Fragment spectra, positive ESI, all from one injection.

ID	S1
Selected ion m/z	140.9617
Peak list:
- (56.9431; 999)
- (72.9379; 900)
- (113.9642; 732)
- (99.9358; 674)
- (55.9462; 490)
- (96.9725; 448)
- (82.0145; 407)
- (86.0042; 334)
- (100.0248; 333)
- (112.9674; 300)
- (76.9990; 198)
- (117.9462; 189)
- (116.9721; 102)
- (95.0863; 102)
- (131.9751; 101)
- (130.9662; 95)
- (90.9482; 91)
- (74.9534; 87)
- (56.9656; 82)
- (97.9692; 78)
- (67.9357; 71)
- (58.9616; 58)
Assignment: Reads as inorganic or metal-containing ion. Eluted at 363 s. Energy setting: 30.

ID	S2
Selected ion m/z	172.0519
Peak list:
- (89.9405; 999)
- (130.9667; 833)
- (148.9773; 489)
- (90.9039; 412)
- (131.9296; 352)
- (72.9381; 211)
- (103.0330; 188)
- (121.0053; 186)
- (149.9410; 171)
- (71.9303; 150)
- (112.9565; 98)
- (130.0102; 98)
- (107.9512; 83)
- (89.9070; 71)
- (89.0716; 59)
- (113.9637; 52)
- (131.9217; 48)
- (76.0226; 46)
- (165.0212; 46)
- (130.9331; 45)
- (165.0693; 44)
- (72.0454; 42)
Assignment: Reads as multiply charged ion. Another ion of the same compound would help confirm this. The spectrum may be mixed. Eluted at 363 s. Energy setting: 30.

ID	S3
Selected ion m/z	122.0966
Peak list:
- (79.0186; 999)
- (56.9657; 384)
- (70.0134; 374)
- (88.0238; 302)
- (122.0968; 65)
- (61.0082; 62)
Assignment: Tentative composition C8H12N+. This spectrum alone may not be enough to confirm it. Much of the strong signal is not assigned to this ion. Eluted at 363 s. Energy setting: 30.

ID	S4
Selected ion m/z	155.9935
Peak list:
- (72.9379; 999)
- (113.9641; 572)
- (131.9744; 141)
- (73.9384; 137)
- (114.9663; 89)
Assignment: Reads as inorganic or metal-containing ion. The spectrum may be mixed. Eluted at 364 s. Energy setting: 30.

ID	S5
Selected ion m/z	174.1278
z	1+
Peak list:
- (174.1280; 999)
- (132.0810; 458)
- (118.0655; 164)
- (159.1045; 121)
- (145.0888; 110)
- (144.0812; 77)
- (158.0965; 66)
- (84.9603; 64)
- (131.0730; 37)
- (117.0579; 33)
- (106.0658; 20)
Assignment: Losses from the precursor: C3H6 to 132.0810, C4H8 to 118.0655. Fragments: 132.0810 C9H10N+, 118.0655 C8H8N+. Likely 2,2,4-Trimethyl-1,2-dihydroquinoline, CC1=CC(C)(C)Nc2ccccc21 (C12H15N, [M+H]+). Class: Quinolines and derivatives. Eluted at 367 s. Energy setting: 30.
Chance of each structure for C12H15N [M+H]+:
  0.88 2,2,4-Trimethyl-1,2-dihydroquinoline, CC1=CC(C)(C)Nc2ccccc21
  0.12 other

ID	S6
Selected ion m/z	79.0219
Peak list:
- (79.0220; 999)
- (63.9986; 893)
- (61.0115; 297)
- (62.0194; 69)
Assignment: Losses from the precursor: H2O to 61.0115. Tentative composition C2H7OS+. Eluted at 368 s. Energy setting: 30.
Chance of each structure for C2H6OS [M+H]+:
  0.41 Dimethyl sulfoxide, C[S+](C)[O-]
  0.04 2-Mercaptoethanol, OCCS
  0.55 other

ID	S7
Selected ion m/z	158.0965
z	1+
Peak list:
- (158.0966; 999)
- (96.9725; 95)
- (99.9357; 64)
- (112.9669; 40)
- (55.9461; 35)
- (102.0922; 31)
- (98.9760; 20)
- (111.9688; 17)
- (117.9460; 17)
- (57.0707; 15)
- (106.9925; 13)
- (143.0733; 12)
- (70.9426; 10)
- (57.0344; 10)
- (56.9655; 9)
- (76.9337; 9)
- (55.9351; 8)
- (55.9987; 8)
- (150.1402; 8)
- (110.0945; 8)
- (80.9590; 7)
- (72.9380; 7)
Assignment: Composition C11H12N+; not identified further. May be an in-source fragment. Eluted at 368 s. Energy setting: 30.

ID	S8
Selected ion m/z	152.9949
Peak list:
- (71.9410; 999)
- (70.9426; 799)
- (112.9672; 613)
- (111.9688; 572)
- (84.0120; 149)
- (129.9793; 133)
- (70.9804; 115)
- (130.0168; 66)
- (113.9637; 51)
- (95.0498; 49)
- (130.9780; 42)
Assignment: Reads as inorganic or metal-containing ion. Eluted at 369 s. Energy setting: 30.

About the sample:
Sample origin: Homo sapiens
Instrument: Thermo Q Exactive Orbitrap
Treatment: normoxia (control)
Material: cultured cells
Time: 24 h
Strain: 5637 bladder cancer cell line
Method: positive mode, reversed phase
This injection: sample source: 5637 cells
Data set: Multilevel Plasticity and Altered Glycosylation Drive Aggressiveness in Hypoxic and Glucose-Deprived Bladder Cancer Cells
